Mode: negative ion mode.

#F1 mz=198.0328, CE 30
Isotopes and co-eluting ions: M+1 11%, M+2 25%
Mz:181.006, h:100, annotation:C9H6ClO2- (loss of NH3)
Mz:125.017, h:49, annotation:C7H6Cl- (piece *Cc1ccc(Cl)cc1)
Mz:72.009, h:39, annotation:C2H2NO2- (loss of C7H7Cl)
Mz:72.943, h:32
Mz:138.971, h:28
Mz:198.032, h:27, annotation:precursor
Mz:127.013, h:24
Mz:89.970, h:23
Mz:163.839, h:21
Mz:137.017, h:21, annotation:C8H6Cl- (loss of CH3NO2)
Identity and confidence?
Likely Fenclonine, NC(Cc1ccc(Cl)cc1)C(=O)O (C9H10ClNO2, [M-H]-). Class: Carboxylic acids and derivatives. This scan alone may not settle the call. Confidence 0.73. Retention time: 3.3 min.
Structure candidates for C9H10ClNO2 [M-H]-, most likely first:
  Fenclonine, NC(Cc1ccc(Cl)cc1)C(=O)O (0.73)
  3-chloro-phenylalanine, NC(Cc1cccc(Cl)c1)C(=O)O (0.10)
  2-Chloro-phenylalanine, NC(Cc1ccccc1Cl)C(=O)O (0.09)
  not listed (0.08)

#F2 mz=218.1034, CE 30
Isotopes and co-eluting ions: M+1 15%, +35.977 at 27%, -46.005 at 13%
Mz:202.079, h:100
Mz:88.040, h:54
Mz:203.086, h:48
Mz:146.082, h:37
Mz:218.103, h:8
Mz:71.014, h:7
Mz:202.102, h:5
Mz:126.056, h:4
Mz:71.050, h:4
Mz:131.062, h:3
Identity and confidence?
The ion is C9H16NO5-. Much of the strong signal is not assigned to this ion. Retention time: 3.3 min.

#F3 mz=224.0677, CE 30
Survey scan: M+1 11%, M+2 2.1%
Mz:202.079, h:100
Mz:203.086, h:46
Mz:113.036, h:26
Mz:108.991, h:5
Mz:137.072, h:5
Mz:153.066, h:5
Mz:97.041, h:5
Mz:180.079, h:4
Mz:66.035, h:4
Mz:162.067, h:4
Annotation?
The ion is C9H10N3O4-. This scan alone may not settle the call. Much of the strong signal is not assigned to this ion. Retention time: 3.3 min.

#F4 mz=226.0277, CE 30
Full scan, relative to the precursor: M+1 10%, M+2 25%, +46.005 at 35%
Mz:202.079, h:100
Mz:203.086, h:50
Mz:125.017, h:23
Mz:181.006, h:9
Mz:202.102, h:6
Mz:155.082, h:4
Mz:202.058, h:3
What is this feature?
Likely formula C10H10ClNO3 ([M-H]-, ion C10H9ClNO3-). Much of the strong signal is not assigned to this ion. Retention time: 3.3 min.

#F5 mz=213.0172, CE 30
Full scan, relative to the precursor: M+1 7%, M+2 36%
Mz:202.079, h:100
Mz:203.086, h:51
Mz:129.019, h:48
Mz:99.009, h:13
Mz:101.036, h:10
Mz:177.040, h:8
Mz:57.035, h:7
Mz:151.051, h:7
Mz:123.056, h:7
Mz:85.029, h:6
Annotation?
The ion is C6H10ClO6-. Much of the strong signal is not assigned to this ion. Retention time: 3.3 min.

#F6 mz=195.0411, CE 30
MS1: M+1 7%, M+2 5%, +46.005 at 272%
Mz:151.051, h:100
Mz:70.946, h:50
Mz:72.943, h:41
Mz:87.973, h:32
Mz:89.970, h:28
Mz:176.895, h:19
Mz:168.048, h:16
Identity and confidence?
The ion is C8H7N2O4-. Much of the strong signal is not assigned to this ion. Retention time: 3.3 min.

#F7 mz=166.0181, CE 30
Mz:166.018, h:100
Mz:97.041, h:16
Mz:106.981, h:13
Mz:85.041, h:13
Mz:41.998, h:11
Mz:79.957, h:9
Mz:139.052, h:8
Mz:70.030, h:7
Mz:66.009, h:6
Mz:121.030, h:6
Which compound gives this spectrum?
Ion formula probably C4H8NO4S-. The spectrum may be mixed. Retention time: 3.3 min.

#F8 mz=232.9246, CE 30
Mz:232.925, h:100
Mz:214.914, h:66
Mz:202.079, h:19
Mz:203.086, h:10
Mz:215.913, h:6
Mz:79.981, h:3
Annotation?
Reads as inorganic or metal-containing ion. Confidence 0.80. Retention time: 3.3 min.

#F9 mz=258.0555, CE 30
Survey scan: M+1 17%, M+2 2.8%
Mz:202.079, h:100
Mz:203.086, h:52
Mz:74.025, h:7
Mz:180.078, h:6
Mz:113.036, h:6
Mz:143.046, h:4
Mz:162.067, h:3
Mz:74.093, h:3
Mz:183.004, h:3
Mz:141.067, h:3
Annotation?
By mass alone: 113.036 C4H5N2O2-, 74.025 C2H4NO2-. Retention time: 3.3 min.

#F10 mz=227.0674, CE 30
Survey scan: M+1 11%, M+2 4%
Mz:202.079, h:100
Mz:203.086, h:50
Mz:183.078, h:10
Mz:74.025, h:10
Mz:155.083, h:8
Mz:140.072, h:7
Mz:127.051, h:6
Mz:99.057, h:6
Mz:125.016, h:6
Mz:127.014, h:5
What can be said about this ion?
Ion formula probably C9H11N2O5-. This spectrum alone may not be enough to confirm it. Much of the strong signal is not assigned to this ion. Retention time: 3.3 min.

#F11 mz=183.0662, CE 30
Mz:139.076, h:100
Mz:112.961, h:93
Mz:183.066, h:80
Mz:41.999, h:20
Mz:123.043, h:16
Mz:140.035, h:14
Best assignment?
The ion is C9H11O4-. The spectrum may be mixed. Retention time: 3.3 min.

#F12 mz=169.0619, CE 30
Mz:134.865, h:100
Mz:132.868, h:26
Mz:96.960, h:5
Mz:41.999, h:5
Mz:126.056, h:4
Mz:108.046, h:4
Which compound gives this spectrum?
Ion formula probably C7H9N2O3-. Another ion of the same compound would help confirm this. Much of the strong signal is not assigned to this ion. The spectrum may be mixed. Retention time: 3.3 min.

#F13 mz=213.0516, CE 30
Mz:129.019, h:100, annotation:C5H5O4- (loss of C3H4N2O)
Mz:202.079, h:64
Mz:203.086, h:32
Mz:99.009, h:30, annotation:C4H3O3- (loss of C4H6N2O2)
Mz:123.056, h:23, annotation:C6H7N2O- (loss of C2H2O4)
Mz:177.041, h:21
Mz:151.051, h:20, annotation:C7H7N2O2- (loss of CH2O3)
Mz:101.036, h:17, annotation:C3H5N2O2- (loss of C5H4O3)
Mz:57.035, h:10, annotation:C3H5O- (loss of C5H4N2O4)
Mz:73.041, h:8, annotation:C2H5N2O- (loss of C6H4O4)
What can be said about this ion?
Ion formula probably C8H9N2O5-. Confidence 0.65. The spectrum may be mixed. Retention time: 3.3 min.

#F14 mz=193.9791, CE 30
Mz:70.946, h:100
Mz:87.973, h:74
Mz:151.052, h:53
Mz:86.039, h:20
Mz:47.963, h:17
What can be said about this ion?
Reads as inorganic or metal-containing ion. Confidence 0.65. Retention time: 3.3 min.

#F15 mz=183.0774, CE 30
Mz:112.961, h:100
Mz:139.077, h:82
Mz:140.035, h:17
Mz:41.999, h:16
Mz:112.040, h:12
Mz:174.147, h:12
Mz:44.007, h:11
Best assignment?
By mass alone: 140.035 C6H6NO3-, 139.077 C8H11O2-, 112.040 C5H6NO2-. The spectrum may be mixed. Retention time: 3.3 min.

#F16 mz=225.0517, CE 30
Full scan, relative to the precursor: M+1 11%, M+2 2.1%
Mz:125.035, h:100, annotation:C5H5N2O2- (loss of C4H4O3)
Mz:139.051, h:71, annotation:C6H7N2O2- (loss of C3H2O3)
Mz:97.041, h:62, annotation:C4H5N2O- (loss of C5H4O4)
Mz:137.072, h:51, annotation:C7H9N2O- (loss of C2O4)
Mz:202.079, h:46
Mz:125.017, h:36
Mz:113.036, h:29, annotation:C4H5N2O2- (loss of C5H4O3)
Mz:203.086, h:24
Mz:138.056, h:22, annotation:C7H8NO2- (loss of C2HNO3)
Mz:181.006, h:21
What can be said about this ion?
Ion formula probably C9H9N2O5-. Confidence 0.84. Retention time: 3.3 min.

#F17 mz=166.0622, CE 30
Mz:97.041, h:100, annotation:C4H5N2O- (loss of C3H3NO)
Mz:85.041, h:82, annotation:C3H5N2O- (loss of C4H3NO)
Mz:41.999, h:75, annotation:CNO- (loss of C6H8N2O)
Mz:121.029, h:73
Mz:122.024, h:48, annotation:C6H4NO2- (loss of CH4N2)
Mz:139.052, h:47, annotation:C6H7N2O2- (loss of HCN)
Mz:121.040, h:34, annotation:C6H5N2O- (loss of CH3NO)
Mz:148.946, h:33
Mz:45.017, h:29
Best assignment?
Ion formula probably C7H8N3O2-. Confidence 0.89. The spectrum may be mixed. Retention time: 3.3 min.

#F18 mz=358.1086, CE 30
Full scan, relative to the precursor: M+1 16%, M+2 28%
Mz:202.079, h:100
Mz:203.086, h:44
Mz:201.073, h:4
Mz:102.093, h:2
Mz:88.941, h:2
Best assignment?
Ranked ion formulas (unconfirmed): C22H16NO4- (score 0.83, explains 77%). If right, neutral C22H17NO4, [M-H]-. Retention time: 3.3 min.

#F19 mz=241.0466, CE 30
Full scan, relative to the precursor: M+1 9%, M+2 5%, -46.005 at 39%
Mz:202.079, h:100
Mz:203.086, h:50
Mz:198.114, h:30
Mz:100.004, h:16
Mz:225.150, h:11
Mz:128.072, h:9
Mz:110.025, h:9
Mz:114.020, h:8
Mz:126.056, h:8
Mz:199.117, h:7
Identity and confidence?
The ion is C9H9N2O6-. This scan alone may not settle the call. Much of the strong signal is not assigned to this ion. Retention time: 3.3 min.

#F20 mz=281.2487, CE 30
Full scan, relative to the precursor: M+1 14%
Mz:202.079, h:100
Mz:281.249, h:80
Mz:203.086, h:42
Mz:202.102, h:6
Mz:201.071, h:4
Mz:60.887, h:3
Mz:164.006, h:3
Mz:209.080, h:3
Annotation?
The ion is C18H33O2-. Much of the strong signal is not assigned to this ion. Retention time: 3.3 min.

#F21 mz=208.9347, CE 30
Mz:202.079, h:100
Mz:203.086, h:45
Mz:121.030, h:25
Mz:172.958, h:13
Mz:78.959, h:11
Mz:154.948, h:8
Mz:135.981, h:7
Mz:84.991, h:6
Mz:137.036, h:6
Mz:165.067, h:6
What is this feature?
Mass differences fit HCl to 172.958. Retention time: 3.4 min.

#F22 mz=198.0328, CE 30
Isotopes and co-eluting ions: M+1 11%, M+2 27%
Mz:181.006, h:100, annotation:C9H6ClO2- (loss of NH3)
Mz:72.009, h:50, annotation:C2H2NO2- (loss of C7H7Cl)
Mz:125.016, h:47, annotation:C7H6Cl- (piece *Cc1ccc(Cl)cc1)
Mz:138.971, h:40
Mz:198.033, h:24, annotation:precursor
Mz:72.943, h:23
Mz:163.841, h:19
Mz:126.056, h:18, annotation:C6H8NO2- (loss of C3HCl)
Mz:137.016, h:18, annotation:C8H6Cl- (loss of CH3NO2)
Mz:73.971, h:15
Identity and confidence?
Likely Fenclonine, NC(Cc1ccc(Cl)cc1)C(=O)O (C9H10ClNO2, [M-H]-). Class: Carboxylic acids and derivatives. This scan alone may not settle the call. Confidence 0.73. Retention time: 3.4 min.
Structure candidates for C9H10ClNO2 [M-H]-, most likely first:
  Fenclonine, NC(Cc1ccc(Cl)cc1)C(=O)O (0.73)
  3-chloro-phenylalanine, NC(Cc1cccc(Cl)c1)C(=O)O (0.10)
  2-Chloro-phenylalanine, NC(Cc1ccccc1Cl)C(=O)O (0.09)
  not listed (0.08)

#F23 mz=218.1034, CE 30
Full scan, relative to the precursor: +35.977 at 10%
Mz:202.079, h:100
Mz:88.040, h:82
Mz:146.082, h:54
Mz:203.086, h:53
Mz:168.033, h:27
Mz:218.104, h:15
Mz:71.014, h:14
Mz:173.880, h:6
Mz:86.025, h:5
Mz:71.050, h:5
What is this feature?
The ion is C9H16NO5-. Much of the strong signal is not assigned to this ion. Retention time: 3.4 min.

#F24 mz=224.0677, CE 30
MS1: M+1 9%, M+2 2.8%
Mz:202.079, h:100
Mz:113.036, h:62, annotation:C4H5N2O2- (loss of C5H5NO2)
Mz:203.086, h:51
Mz:97.041, h:22, annotation:C4H5N2O- (loss of C5H5NO3)
Mz:180.078, h:21, annotation:C8H10N3O2- (loss of CO2)
Mz:137.072, h:14, annotation:C7H9N2O- (loss of C2HNO3)
Mz:162.068, h:13, annotation:C8H8N3O- (loss of CH2O3)
Mz:153.067, h:12, annotation:C7H9N2O2- (loss of C2HNO2)
Mz:99.057, h:10, annotation:C4H7N2O- (loss of C5H3NO3)
Mz:144.042, h:10, annotation:C4H6N3O3- (loss of C5H4O)
Best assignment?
Likely formula C9H11N3O4 ([M-H]-, ion C9H10N3O4-). Class: Carboxylic acids and derivatives. Confidence 0.98. Retention time: 3.4 min.

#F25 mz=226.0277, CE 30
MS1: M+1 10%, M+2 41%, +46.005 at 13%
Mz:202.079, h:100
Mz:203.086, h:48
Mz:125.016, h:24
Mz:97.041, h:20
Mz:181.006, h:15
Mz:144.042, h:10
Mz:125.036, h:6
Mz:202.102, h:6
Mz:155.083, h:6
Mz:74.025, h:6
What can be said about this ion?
Likely formula C10H10ClNO3 ([M-H]-, ion C10H9ClNO3-). Much of the strong signal is not assigned to this ion. Retention time: 3.4 min.

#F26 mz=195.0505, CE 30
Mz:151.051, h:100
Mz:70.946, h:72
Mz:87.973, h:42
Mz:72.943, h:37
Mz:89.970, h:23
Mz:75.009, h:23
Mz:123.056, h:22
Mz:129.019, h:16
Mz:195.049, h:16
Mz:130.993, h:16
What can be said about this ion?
By mass alone: 129.019 C5H5O4-, 123.056 C6H7N2O-, 75.009 C2H3O3-. The spectrum may be mixed. Retention time: 3.4 min.

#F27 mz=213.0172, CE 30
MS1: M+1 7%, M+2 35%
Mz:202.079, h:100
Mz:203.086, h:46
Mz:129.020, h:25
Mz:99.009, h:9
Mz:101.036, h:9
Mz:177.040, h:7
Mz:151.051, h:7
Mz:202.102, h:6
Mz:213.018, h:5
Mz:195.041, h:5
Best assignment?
The ion is C6H10ClO6-. This scan alone may not settle the call. Much of the strong signal is not assigned to this ion. Retention time: 3.4 min.

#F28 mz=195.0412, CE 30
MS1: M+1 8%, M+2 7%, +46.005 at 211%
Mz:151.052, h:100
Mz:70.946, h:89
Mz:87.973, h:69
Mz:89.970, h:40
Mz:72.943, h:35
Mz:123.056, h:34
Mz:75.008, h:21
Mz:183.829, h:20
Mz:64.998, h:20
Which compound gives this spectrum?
The ion is C8H7N2O4-. Much of the strong signal is not assigned to this ion. Retention time: 3.4 min.

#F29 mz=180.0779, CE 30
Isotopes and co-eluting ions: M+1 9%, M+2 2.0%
Mz:113.036, h:100, annotation:C4H5N2O2- (loss of C4H5N)
Mz:180.079, h:39, annotation:precursor
Mz:41.998, h:32, annotation:CNO- (loss of C7H10N2O)
Mz:151.133, h:29
Which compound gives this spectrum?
Likely formula C8H11N3O2 ([M-H]-, ion C8H10N3O2-). Confidence 0.89. Retention time: 3.4 min.

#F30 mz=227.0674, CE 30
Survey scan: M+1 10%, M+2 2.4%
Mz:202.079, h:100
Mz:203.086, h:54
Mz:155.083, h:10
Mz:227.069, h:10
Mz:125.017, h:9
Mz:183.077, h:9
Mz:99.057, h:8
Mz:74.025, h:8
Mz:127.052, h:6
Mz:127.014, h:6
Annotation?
The ion is C9H11N2O5-. This scan alone may not settle the call. Much of the strong signal is not assigned to this ion. Retention time: 3.4 min.

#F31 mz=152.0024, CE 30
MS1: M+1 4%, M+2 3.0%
Mz:152.002, h:100, annotation:precursor
Mz:106.981, h:9, annotation:C2H3O3S- (loss of CH3NO)
Mz:108.046, h:9
Mz:80.966, h:6, annotation:HO3S- (loss of C3H5NO)
Mz:79.957, h:6
Mz:41.999, h:6, annotation:CNO- (loss of C2H6O3S)
Mz:109.041, h:4
Best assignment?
The ion is C3H6NO4S-. This scan alone may not settle the call. Confidence 0.91. Retention time: 3.4 min.

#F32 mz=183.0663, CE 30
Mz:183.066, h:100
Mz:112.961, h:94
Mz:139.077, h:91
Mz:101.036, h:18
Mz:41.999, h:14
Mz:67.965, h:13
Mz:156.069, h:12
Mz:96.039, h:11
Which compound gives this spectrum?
Ion formula probably C9H11O4-. The spectrum may be mixed. Retention time: 3.4 min.

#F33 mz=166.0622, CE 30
Mz:97.041, h:100, annotation:C4H5N2O- (loss of C3H3NO)
Mz:85.041, h:82, annotation:C3H5N2O- (loss of C4H3NO)
Mz:121.030, h:64
Mz:139.051, h:55, annotation:C6H7N2O2- (loss of HCN)
Mz:41.999, h:46, annotation:CNO- (loss of C6H8N2O)
Mz:123.056, h:42, annotation:C6H7N2O- (loss of HNCO)
Mz:121.041, h:25, annotation:C6H5N2O- (loss of CH3NO)
Mz:66.010, h:22
Mz:166.063, h:21, annotation:precursor
Mz:75.009, h:21
Identity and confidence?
Likely formula C7H9N3O2 ([M-H]-, ion C7H8N3O2-). Confidence 0.88. The spectrum may be mixed. Retention time: 3.4 min.

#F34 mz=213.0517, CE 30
Mz:129.019, h:100, annotation:C5H5O4- (loss of C3H4N2O)
Mz:202.079, h:83
Mz:203.086, h:41
Mz:99.009, h:35, annotation:C4H3O3- (loss of C4H6N2O2)
Mz:151.051, h:34, annotation:C7H7N2O2- (loss of CH2O3)
Mz:177.040, h:27
Mz:101.036, h:26, annotation:C3H5N2O2- (loss of C5H4O3)
Mz:123.056, h:25, annotation:C6H7N2O- (loss of C2H2O4)
Mz:195.041, h:15, annotation:C8H7N2O4- (loss of H2O)
Mz:57.034, h:14, annotation:C3H5O- (loss of C5H4N2O4)
Annotation?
Ion formula probably C8H9N2O5-. Confidence 0.65. The spectrum may be mixed. Retention time: 3.4 min.

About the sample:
Instrument: Thermo Orbitrap Exploris 120
Run details: run type: pooled QC; material: Tumor cells; chromatography: HILIC; ACQUITY UPLC BEH Amide (150 x 2.1 mm, 1.7 μm)
Dataset: Comparative Untargeted Metabolomics of TIGAR-Knockout and Control HT29 CL.16E Cells
Accession: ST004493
